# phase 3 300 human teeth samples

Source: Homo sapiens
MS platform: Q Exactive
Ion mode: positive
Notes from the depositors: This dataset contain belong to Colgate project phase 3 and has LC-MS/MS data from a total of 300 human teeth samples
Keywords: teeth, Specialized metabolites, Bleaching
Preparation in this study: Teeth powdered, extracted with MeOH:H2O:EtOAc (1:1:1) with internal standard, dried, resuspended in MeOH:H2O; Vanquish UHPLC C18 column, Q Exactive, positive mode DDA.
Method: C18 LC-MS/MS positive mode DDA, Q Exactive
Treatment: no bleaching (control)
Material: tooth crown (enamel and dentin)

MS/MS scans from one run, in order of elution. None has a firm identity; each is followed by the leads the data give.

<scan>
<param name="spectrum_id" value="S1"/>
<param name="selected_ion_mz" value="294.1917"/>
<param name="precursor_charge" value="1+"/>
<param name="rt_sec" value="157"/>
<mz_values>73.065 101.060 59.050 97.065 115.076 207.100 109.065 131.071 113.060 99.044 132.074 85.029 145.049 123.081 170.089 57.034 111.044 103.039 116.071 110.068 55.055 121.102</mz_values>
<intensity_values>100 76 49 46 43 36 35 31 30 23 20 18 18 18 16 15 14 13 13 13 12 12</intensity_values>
<assignment>"C4H9O+" "C5H9O2+ loss of C8H19NO4" "C3H7O+" "C6H9O+ loss of C7H19NO5" "C6H11O2+ loss of C7H17NO4" "" "C7H9O+ loss of C6H19NO5" "C6H11O3+ loss of C7H17NO3" "C6H9O2+ loss of C7H19NO4" "C5H7O2+ loss of C8H21NO4" "" "C4H5O2+" "C6H9O4+ loss of C7H19NO2" "" "" "C3H5O+" "C6H7O2+ loss of C7H21NO4" "C4H7O3+ loss of C9H21NO3" "" "" "C4H7+" "C9H13+ loss of C4H15NO6"</assignment>
</scan>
Best ion formula, uncertain: C13H28NO6+.

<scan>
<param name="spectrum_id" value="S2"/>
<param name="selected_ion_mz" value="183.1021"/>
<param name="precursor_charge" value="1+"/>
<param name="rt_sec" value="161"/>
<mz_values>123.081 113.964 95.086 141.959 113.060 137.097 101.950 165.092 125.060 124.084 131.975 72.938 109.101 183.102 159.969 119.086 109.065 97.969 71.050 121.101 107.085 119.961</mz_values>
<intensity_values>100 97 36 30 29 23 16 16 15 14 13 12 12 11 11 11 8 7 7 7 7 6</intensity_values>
<assignment>"" "" "C7H11+ loss of C3H4O3" "" "C6H9O2+ loss of C4H6O" "C9H13O+ loss of CH2O2" "" "C10H13O2+ loss of H2O" "C7H9O2+ loss of C3H6O" "" "" "" "C8H13+ loss of C2H2O3" "C10H15O3+ (precursor)" "" "C9H11+ loss of CH2O2 + H2O" "C7H9O+ loss of C3H6O2" "" "C4H7O+ loss of C6H8O2" "C9H13+ loss of CH2O3" "C8H11+ loss of C2H4O3" ""</assignment>
</scan>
Ion C10H15O3+, likely [M+H]+ of C10H14O3; structure open.

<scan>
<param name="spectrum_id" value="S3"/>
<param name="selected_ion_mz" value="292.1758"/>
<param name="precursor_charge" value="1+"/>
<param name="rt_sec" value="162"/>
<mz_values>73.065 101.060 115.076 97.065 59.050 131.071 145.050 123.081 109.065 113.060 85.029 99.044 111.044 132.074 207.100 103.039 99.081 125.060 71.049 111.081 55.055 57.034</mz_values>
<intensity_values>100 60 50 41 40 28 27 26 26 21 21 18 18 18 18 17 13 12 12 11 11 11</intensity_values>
<assignment>"C4H9O+" "C5H9O2+ loss of C8H17NO4" "C6H11O2+ loss of C7H15NO4" "C6H9O+ loss of C7H17NO5" "C3H7O+" "C6H11O3+ loss of C7H15NO3" "C6H9O4+ loss of C7H17NO2" "" "C7H9O+ loss of C6H17NO5" "C6H9O2+ loss of C7H17NO4" "C4H5O2+" "C5H7O2+ loss of C8H19NO4" "C6H7O2+ loss of C7H19NO4" "" "" "C4H7O3+ loss of C9H19NO3" "C6H11O+ loss of C7H15NO5" "C7H9O2+ loss of C6H17NO4" "C4H7O+" "C7H11O+ loss of C6H15NO5" "C4H7+" "C3H5O+"</assignment>
</scan>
Ion C13H26NO6+, likely [M+NH4]+ of C13H22O6; structure open.

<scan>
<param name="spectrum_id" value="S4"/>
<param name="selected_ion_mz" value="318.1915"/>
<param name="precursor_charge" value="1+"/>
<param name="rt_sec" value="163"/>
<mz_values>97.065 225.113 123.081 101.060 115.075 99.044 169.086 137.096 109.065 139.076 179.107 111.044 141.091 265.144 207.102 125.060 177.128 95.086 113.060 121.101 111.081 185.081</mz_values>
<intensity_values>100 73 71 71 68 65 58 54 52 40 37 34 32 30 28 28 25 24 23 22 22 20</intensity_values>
<assignment>"C6H9O+" "C12H17O4+ loss of C3H11NO2" "" "C5H9O2+" "C6H11O2+" "C5H7O2+" "C9H13O3+ loss of C6H15NO3" "C9H13O+ loss of C6H15NO5" "C7H9O+" "C8H11O2+ loss of C7H17NO4" "" "C6H7O2+" "C8H13O2+ loss of C7H15NO4" "C15H21O4+ loss of 2 H2O + NH3" "C12H15O3+ loss of C3H13NO3" "C7H9O2+ loss of C8H19NO4" "C12H17O+ loss of C3H11NO5" "C7H11+" "C6H9O2+" "C9H13+ loss of C6H15NO6" "C7H11O+" "C9H13O4+ loss of C6H15NO2"</assignment>
</scan>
Ion C15H28NO6+, likely [M+NH4]+ of C15H24O6; structure open. A better scan would help confirm this.

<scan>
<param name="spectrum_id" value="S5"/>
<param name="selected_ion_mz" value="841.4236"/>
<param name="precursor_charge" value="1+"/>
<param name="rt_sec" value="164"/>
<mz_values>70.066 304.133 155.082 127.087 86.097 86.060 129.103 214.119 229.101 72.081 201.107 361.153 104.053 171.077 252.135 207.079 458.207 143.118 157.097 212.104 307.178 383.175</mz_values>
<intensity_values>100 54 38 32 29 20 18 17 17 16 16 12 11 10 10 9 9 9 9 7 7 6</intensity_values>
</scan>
Low-mass fragments fit 171.077 C7H11N2O3+, 157.097 C7H13N2O2+, 155.082 C7H11N2O2+, 143.118 C7H15N2O+, 129.103 C6H13N2O+, 127.087 C6H11N2O+, 86.097 C5H12N+, 86.060 C4H8NO+, 72.081 C4H10N+, 70.066 C4H8N+. Possible markers: 86.097 (leucine or isoleucine immonium), 70.066 (proline immonium).

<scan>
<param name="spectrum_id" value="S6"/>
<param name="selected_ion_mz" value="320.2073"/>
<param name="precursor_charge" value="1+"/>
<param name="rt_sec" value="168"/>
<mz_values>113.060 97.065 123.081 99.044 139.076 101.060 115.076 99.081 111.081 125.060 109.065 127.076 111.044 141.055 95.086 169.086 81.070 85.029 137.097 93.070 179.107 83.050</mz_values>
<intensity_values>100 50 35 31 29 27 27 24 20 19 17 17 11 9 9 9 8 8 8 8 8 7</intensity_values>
<assignment>"C6H9O2+" "C6H9O+" "" "C5H7O2+" "C8H11O2+ loss of C7H19NO4" "C5H9O2+" "C6H11O2+" "C6H11O+" "C7H11O+" "C7H9O2+ loss of C8H21NO4" "C7H9O+" "C7H11O2+ loss of C8H19NO4" "C6H7O2+" "C7H9O3+ loss of C8H21NO3" "C7H11+" "C9H13O3+ loss of C6H17NO3" "C6H9+" "C4H5O2+" "C9H13O+ loss of C6H17NO5" "C7H9+" "" "C5H7O+"</assignment>
</scan>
Ion C15H30NO6+, likely [M+NH4]+ of C15H26O6; structure open.

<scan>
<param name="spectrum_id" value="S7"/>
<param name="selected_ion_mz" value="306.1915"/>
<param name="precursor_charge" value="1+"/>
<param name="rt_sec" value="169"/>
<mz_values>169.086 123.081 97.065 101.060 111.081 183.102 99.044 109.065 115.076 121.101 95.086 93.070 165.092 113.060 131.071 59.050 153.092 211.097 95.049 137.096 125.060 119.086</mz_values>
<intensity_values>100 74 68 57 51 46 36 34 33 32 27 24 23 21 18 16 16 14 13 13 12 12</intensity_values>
<assignment>"" "" "C6H9O+" "C5H9O2+" "C7H11O+ loss of C7H17NO5" "" "C5H7O2+" "C7H9O+ loss of C7H19NO5" "C6H11O2+ loss of C8H17NO4" "C9H13+ loss of C5H15NO6" "C7H11+" "C7H9+" "C10H13O2+ loss of C4H15NO4" "C6H9O2+ loss of C8H19NO4" "C6H11O3+ loss of C8H17NO3" "C3H7O+" "C9H13O2+ loss of C5H15NO4" "C11H15O4+ loss of C3H13NO2" "C6H7O+" "C9H13O+ loss of C5H15NO5" "C7H9O2+ loss of C7H19NO4" "C9H11+ loss of C5H17NO6"</assignment>
</scan>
Composition C14H28NO6+; not identified further. This ion alone may not settle the call.

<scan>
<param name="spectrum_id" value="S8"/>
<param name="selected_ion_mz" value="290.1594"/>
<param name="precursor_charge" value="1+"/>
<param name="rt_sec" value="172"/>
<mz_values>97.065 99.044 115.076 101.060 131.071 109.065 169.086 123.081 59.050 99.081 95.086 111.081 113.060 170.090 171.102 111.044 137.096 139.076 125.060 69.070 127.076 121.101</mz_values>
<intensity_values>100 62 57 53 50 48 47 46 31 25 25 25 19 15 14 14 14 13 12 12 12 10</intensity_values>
<assignment>"C6H9O+ loss of C7H15NO5" "C5H7O2+ loss of C8H17NO4" "C6H11O2+ loss of C7H13NO4" "C5H9O2+ loss of C8H15NO4" "C6H11O3+ loss of C7H13NO3" "C7H9O+ loss of C6H15NO5" "C9H13O3+ loss of C4H11NO3" "" "C3H7O+" "C6H11O+ loss of C7H13NO5" "C7H11+ loss of C6H13NO6" "C7H11O+ loss of C6H13NO5" "C6H9O2+ loss of C7H15NO4" "" "C9H15O3+ loss of C4H9NO3" "C6H7O2+ loss of C7H17NO4" "C9H13O+ loss of C4H11NO5" "C8H11O2+ loss of C5H13NO4" "C7H9O2+ loss of C6H15NO4" "C5H9+" "C7H11O2+ loss of C6H13NO4" "C9H13+ loss of C4H11NO6"</assignment>
</scan>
Ion C13H24NO6+, likely [M+NH4]+ of C13H20O6; structure open.
